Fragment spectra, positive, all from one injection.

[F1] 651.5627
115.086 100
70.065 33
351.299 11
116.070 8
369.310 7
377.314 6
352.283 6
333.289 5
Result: [M+H]+ of C39H74N2O5; a weak lead is CCCCCCCCC=CCCCCCCCCCCCC(=O)OC(CCCCC)CCCCCC(=O)NC(CCCN)C(=O)O or something close to it. Likely class: Carboxylic acids and derivatives. Confidence 0.52. Observed at 1523 s.
Peaks:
m/z 70.065 C4H8N+
m/z 115.086 C5H11N2O+
m/z 116.070 C5H10NO2+
m/z 333.289 C21H37N2O+
m/z 351.299 C21H39N2O2+
m/z 352.283 C21H38NO3+
m/z 369.310 C21H41N2O3+

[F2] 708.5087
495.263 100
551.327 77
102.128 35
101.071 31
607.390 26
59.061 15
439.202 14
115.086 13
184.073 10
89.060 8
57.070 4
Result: Fragments with one fitting formula: 115.086 C5H11N2O+, 102.128 C6H16N+, 101.071 C4H9N2O+, 89.060 C4H9O2+. No confident formula. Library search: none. Observed at 1523 s.

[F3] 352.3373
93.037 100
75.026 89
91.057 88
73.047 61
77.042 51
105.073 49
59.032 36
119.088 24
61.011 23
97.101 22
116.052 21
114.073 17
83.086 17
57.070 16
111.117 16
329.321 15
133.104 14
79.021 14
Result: Fragments with one fitting formula: 111.117 C8H15+, 97.101 C7H13+, 83.086 C6H11+. No confident formula. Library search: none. Observed at 1526 s.

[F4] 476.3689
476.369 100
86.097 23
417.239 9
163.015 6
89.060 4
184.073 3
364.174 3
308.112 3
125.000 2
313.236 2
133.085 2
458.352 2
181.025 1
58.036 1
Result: Fragments with one fitting formula: 89.060 C4H9O2+, 86.097 C5H12N+. Commonly read as 89.060 (polyethylene glycol unit), though other structures fit. No confident formula. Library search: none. Observed at 1526 s.

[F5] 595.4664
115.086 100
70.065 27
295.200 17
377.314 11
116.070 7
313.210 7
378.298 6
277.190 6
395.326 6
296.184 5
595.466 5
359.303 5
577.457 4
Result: Likely formula C34H62N2O6 ([M+H]+, ion C34H63N2O6+). Confidence 0.86. Observed at 1524 s.
Peaks:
m/z 70.065 C4H8N+
m/z 115.086 C5H11N2O+
m/z 116.070 C5H10NO2+
m/z 277.190 C16H25N2O2+
m/z 295.200 C16H27N2O3+
m/z 296.184 C16H26NO4+
m/z 377.314 C23H41N2O2+
m/z 378.298 C23H40NO3+
m/z 395.326 C23H43N2O3+
m/z 577.457 C34H61N2O5+
m/z 595.466 C34H63N2O6+ (precursor)

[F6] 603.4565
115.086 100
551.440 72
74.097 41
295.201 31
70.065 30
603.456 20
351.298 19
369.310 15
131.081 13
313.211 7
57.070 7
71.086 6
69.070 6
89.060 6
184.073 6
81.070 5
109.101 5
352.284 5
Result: Fragments with one fitting formula: 131.081 C5H11N2O2+, 115.086 C5H11N2O+, 89.060 C4H9O2+, 81.070 C6H9+, 71.086 C5H11+, 70.065 C4H8N+, 69.070 C5H9+, 57.070 C4H9+. Commonly read as 70.065 (proline immonium), though other structures fit. No confident formula. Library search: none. Observed at 1531 s.

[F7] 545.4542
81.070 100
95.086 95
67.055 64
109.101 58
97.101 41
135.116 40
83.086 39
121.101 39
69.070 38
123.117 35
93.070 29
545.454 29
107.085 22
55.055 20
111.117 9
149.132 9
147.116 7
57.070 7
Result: Best ion formula, uncertain: C35H61O4+. Confidence 0.70. Observed at 1523 s.
Peaks:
m/z 55.055 C4H7+
m/z 57.070 C4H9+
m/z 67.055 C5H7+
m/z 69.070 C5H9+
m/z 81.070 C6H9+
m/z 83.086 C6H11+
m/z 93.070 C7H9+
m/z 95.086 C7H11+
m/z 97.101 C7H13+
m/z 107.085 C8H11+
m/z 109.101 C8H13+
m/z 111.117 C8H15+
m/z 121.101 C9H13+
m/z 123.117 C9H15+
m/z 135.116 C10H15+
m/z 147.116 C11H15+
m/z 149.132 C11H17+
m/z 545.454 C35H61O4+ (precursor)

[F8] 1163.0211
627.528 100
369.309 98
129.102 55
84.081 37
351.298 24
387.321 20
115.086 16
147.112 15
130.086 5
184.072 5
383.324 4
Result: Fragments with one fitting formula: 147.112 C6H15N2O2+, 130.086 C6H12NO2+, 129.102 C6H13N2O+, 115.086 C5H11N2O+, 84.081 C5H10N+. Commonly read as 84.081 (lysine or pipecolate immonium), though other structures fit. No confident formula. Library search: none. Observed at 1527 s.

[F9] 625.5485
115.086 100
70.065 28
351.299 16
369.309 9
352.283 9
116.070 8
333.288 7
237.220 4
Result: [M+H]+ of C37H72N2O5; a weak lead is CCCCCCCCCCCCCCCC(=O)OC(CCCCCCCCCCCCC)CC(=O)NC(CCCN)C(=O)O or something close to it. Likely class: Carboxylic acids and derivatives. Confidence 0.52. Observed at 1529 s.
Peaks:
m/z 70.065 C4H8N+
m/z 115.086 C5H11N2O+
m/z 116.070 C5H10NO2+
m/z 237.220 C16H29O+
m/z 333.288 C21H37N2O+
m/z 351.299 C21H39N2O2+
m/z 369.309 C21H41N2O3+
Candidates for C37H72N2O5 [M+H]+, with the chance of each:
CCCCCCCCCCCCCCCC(=O)OC(CCCCCCCCCCCCC)CC(=O)NC(CCCN)C(=O)O 42%
CCCCCCCCCCCCCCCC(=O)OC(CCCCCCCC)CCCCCCC(=O)NC(CCCN)C(=O)O 4%
not listed 54%

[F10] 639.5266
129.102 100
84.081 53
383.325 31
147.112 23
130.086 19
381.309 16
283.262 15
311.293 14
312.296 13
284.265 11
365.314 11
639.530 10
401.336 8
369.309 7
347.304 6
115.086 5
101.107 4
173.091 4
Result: Likely formula C37H70N2O6 ([M+H]+, ion C37H71N2O6+). Confidence 0.76. Observed at 1530 s.
Peaks:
m/z 84.081 C5H10N+
m/z 101.107 C5H13N2+
m/z 115.086 C5H11N2O+
m/z 129.102 C6H13N2O+
m/z 130.086 C6H12NO2+
m/z 147.112 C6H15N2O2+
m/z 173.091 C7H13N2O3+
m/z 283.262 C18H35O2+
m/z 311.293 C20H39O2+
m/z 347.304 C22H39N2O+
m/z 369.309 C21H41N2O3+
m/z 381.309 C22H41N2O3+
m/z 383.325 C22H43N2O3+
m/z 401.336 C22H45N2O4+
m/z 639.530 C37H71N2O6+ (precursor)

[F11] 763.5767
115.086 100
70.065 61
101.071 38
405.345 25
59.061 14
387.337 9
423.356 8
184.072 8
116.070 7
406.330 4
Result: Fragments with one fitting formula: 116.070 C5H10NO2+, 115.086 C5H11N2O+, 101.071 C4H9N2O+, 70.065 C4H8N+. Commonly read as 70.065 (proline immonium), though other structures fit. No confident formula. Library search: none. Observed at 1528 s.

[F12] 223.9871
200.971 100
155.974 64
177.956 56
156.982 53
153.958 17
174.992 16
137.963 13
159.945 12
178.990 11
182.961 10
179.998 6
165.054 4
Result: Reads as inorganic or metal-containing ion. Confidence 0.80. Observed at 1527 s.

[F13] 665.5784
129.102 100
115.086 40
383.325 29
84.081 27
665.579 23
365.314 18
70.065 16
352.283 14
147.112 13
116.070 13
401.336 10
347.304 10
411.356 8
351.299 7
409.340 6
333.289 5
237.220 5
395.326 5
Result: Likely formula C40H76N2O5 ([M+H]+, ion C40H77N2O5+). Likely class: Carboxylic acids and derivatives. Confidence 0.97. Observed at 1523 s.
Peaks:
m/z 70.065 C4H8N+
m/z 84.081 C5H10N+
m/z 115.086 C5H11N2O+
m/z 116.070 C5H10NO2+
m/z 129.102 C6H13N2O+
m/z 147.112 C6H15N2O2+
m/z 333.289 C21H37N2O+
m/z 347.304 C22H39N2O+
m/z 351.299 C21H39N2O2+
m/z 383.325 C22H43N2O3+
m/z 395.326 C23H43N2O3+
m/z 401.336 C22H45N2O4+
m/z 411.356 C24H47N2O3+
m/z 665.579 C40H77N2O5+ (precursor)
Candidates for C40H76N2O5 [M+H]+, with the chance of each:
CCCCCCCCC=CCCCCCCCC(=O)OC(CCCCCCCC)CCCCCCCC(=O)NC(CCCN)C(=O)O 7%
CCCCCCCCCCCCCC(CC(=O)NC(CCCN)C(=O)O)OC(=O)CCCCCCCCCC1CC1CCCCCC 6%
CCCCCCCCC=CCCCCCCCC(=O)OC(CCCCCCCCCCCCCC)CC(=O)NC(CCCN)C(=O)O (in silico) 6%
not listed 81%

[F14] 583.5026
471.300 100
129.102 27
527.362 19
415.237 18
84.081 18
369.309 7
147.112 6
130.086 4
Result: Best ion formula, uncertain: C34H67N2O5+. This scan alone may not settle the call. Much of the strong signal is not assigned to this ion. Observed at 1530 s.

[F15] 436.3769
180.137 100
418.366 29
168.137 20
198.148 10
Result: Probably Cer 27:3;O2, C27H49NO3, as [M+H]+. Confidence 0.80. Observed at 1524 s.
Peaks:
m/z 168.137 C10H18NO+
m/z 180.137 C11H18NO+
m/z 198.148 C11H20NO2+
m/z 418.366 C27H48NO2+

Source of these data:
Source: Polaribacter porphyrae
MS platform: Q Exactive Plus
Preparation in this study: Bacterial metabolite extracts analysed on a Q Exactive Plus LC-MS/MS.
Material: bacterial metabolite extract
Setting: Wadden Sea isolate
Title: microbeMASST submission MPI Bremen
